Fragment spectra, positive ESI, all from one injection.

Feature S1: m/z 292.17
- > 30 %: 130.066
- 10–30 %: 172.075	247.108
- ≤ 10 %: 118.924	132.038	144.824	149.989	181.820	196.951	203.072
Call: Small ions: 130.066 C9H8N+. RT = 4.5 min

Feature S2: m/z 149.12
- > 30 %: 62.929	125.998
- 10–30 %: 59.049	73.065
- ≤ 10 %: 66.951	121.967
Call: No confident match or formula. RT = 3.1 min

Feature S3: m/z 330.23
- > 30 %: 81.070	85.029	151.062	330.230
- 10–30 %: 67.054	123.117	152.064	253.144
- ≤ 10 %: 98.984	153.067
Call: Small ions: 123.117 C9H15+, 85.029 C4H5O2+, 81.070 C6H9+, 67.054 C5H7+. RT = 8.0 min

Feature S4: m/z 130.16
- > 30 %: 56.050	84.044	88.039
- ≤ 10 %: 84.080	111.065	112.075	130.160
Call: No annotation. RT = 7.5 min

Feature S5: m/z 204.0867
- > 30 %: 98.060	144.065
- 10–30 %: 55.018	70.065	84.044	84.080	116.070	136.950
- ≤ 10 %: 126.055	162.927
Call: Small ions: 126.055 C6H8NO2+, 98.060 C5H8NO+, 84.044 C4H6NO+, 70.065 C4H8N+, 55.018 C3H3O+. RT = 11.5 min

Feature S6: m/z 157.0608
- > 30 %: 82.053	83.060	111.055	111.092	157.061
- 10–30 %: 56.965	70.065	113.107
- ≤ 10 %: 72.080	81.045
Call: Small ions: 111.055 C5H7N2O+, 83.060 C4H7N2+, 70.065 C4H8N+. RT = 10.5 min

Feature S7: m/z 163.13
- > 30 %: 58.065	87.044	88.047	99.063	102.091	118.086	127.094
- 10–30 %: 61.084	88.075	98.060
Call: Small ions: 118.086 C5H12NO2+, 102.091 C5H12NO+, 88.075 C4H10NO+. RT = 11.3 min

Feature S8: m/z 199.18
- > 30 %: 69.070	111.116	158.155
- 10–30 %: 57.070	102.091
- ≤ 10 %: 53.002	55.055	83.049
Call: Small ions: 111.116 C8H15+, 102.091 C5H12NO+, 69.070 C5H9+, 57.070 C4H9+. RT = 4.5 min

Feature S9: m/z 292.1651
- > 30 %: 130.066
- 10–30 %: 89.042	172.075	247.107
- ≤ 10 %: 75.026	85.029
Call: Small ions: 130.066 C9H8N+. RT = 7.2 min

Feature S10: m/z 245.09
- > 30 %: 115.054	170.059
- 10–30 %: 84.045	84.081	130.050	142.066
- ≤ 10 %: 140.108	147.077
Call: Small ions: 130.050 C5H8NO3+, 115.054 C9H7+, 84.081 C5H10N+, 84.045 C4H6NO+. RT = 4.4 min

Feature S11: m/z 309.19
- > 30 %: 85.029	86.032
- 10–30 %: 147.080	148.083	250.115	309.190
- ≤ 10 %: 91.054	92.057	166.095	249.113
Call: Small ions: 91.054 C7H7+, 85.029 C4H5O2+. RT = 7.2 min

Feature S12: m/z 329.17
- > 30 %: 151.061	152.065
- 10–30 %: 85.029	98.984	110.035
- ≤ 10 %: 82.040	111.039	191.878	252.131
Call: Small ions: 110.035 C4H4N3O+, 85.029 C4H5O2+. RT = 8.0 min

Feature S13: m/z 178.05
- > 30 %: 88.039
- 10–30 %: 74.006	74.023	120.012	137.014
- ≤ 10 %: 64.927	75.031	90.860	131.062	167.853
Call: No annotation. RT = 7.3 min

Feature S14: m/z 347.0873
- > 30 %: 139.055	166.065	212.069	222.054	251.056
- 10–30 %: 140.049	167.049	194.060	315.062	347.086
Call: Small ions: 139.055 C11H7+. RT = 3.9 min

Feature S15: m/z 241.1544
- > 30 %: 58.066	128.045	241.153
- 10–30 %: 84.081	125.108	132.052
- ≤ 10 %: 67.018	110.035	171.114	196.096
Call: Small ions: 125.108 C7H13N2+, 84.081 C5H10N+, 67.018 C4H3O+, 58.066 C3H8N+. RT = 8.2 min

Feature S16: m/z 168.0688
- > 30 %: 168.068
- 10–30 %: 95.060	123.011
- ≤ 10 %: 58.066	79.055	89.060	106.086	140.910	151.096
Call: Small ions: 89.060 C4H9O2+, 58.066 C3H8N+. RT = 18.1 min

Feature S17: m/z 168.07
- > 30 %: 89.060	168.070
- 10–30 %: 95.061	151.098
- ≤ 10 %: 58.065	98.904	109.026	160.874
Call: Small ions: 89.060 C4H9O2+, 58.065 C3H8N+. RT = 11.3 min

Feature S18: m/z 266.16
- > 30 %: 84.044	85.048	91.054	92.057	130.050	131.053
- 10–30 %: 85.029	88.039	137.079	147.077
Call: Small ions: 88.039 C3H6NO2+. RT = 5.0 min

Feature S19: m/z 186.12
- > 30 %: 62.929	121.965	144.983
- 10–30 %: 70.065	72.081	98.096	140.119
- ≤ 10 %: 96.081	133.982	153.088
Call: Small ions: 72.081 C4H10N+. RT = 12.5 min

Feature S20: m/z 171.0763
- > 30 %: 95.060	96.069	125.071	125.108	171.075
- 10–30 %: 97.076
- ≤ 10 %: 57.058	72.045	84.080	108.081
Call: Small ions: 125.071 C6H9N2O+, 108.081 C7H10N+, 97.076 C5H9N2+, 95.060 C5H7N2+, 72.045 C3H6NO+. RT = 8.8 min

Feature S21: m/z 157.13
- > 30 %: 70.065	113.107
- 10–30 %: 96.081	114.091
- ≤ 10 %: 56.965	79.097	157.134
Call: Small ions: 113.107 C6H13N2+. RT = 5.3 min

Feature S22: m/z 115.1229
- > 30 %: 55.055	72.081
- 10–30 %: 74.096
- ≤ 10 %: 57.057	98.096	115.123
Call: Small ions: 98.096 C6H12N+, 74.096 C4H12N+, 72.081 C4H10N+. RT = 13.7 min

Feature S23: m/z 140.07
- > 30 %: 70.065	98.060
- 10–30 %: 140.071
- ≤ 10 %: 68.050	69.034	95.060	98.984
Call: Small ions: 98.060 C5H8NO+, 95.060 C5H7N2+, 70.065 C4H8N+, 69.034 C4H5O+. RT = 7.8 min

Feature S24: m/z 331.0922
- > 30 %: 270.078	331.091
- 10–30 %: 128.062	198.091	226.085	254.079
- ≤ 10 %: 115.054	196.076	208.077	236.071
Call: Small ions: 115.054 C9H7+. RT = 3.8 min

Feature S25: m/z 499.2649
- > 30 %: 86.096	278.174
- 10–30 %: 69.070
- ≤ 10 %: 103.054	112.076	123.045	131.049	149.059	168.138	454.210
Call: Small ions: 112.076 C6H10NO+, 86.096 C5H12N+, 69.070 C5H9+. RT = 4.3 min

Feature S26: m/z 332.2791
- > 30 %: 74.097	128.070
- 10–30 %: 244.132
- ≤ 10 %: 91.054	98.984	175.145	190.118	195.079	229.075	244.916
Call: Small ions: 91.054 C7H7+, 74.097 C4H12N+. RT = 8.0 min

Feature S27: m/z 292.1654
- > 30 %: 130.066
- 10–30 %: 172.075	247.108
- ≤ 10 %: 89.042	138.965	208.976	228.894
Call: Small ions: 130.066 C9H8N+. RT = 4.7 min

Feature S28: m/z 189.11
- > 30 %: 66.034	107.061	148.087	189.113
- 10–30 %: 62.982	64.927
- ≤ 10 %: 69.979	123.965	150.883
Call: Small ions: 107.061 C6H7N2+, 66.034 C4H4N+. RT = 0.4 min

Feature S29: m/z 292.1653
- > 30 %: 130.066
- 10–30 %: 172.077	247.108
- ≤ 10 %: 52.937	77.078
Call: Small ions: 130.066 C9H8N+. RT = 5.3 min

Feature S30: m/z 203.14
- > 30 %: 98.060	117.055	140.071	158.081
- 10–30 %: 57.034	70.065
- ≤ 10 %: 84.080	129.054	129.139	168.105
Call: Small ions: 158.081 C7H12NO3+, 129.054 C6H9O3+, 117.055 C5H9O3+, 98.060 C5H8NO+, 70.065 C4H8N+, 57.034 C3H5O+. RT = 7.7 min

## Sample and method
Organism or sample type: Homo sapiens
Mass spectrometer: Q Exactive
Study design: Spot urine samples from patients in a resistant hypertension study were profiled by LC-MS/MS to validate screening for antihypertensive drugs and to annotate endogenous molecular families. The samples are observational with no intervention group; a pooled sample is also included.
Clinical group: resistant hypertension patients
Extract: chloroform/methanol/water (1:3:1)
Material: urine
Smoking: NonSmoker
Method: pHILIC, Q Exactive, positive mode MS/MS
Study: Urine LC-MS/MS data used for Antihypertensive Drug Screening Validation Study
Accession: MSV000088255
